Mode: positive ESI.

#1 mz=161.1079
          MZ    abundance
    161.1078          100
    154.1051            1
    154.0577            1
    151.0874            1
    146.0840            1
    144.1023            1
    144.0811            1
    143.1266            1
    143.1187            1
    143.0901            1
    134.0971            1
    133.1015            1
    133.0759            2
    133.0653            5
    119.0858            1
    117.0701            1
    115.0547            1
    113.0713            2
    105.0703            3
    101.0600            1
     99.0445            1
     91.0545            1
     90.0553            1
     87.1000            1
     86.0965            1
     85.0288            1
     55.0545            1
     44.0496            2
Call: Ion C10H13N2+, likely [M+H]+ of C10H12N2; structure open. Energy setting: 20.

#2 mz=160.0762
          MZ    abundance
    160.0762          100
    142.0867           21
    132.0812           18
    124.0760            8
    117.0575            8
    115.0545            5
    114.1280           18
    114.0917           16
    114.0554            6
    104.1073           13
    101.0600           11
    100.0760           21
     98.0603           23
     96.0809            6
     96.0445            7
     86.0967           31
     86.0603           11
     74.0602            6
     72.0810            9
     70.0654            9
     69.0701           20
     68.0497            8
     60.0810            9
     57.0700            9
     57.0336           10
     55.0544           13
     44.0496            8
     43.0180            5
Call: Ion C10H10NO+, likely [M+H]+ of C10H9NO; structure open. Energy setting: 50.

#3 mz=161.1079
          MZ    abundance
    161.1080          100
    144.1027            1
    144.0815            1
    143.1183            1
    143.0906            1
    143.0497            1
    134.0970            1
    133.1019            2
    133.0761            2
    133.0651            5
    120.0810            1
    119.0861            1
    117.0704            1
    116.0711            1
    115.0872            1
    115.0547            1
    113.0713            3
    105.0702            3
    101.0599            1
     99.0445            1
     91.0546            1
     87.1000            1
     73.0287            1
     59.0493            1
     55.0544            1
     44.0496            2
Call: Ion formula C10H13N2+; adduct and structure open. A better scan would help confirm this. Energy setting: 20.

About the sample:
Mass spectrometer: Thermo Orbitrap Exploris 480
Sample metadata: extract: 50% methanol, C18 solid phase extraction; clinical group: ME/CFS patient; material: feces; condition: MECFS; sample source: Fecal sample; chromatography: Reversed phase; CORTECS UPLC T3 (50 x 2.1mm, 1.6um)
Study: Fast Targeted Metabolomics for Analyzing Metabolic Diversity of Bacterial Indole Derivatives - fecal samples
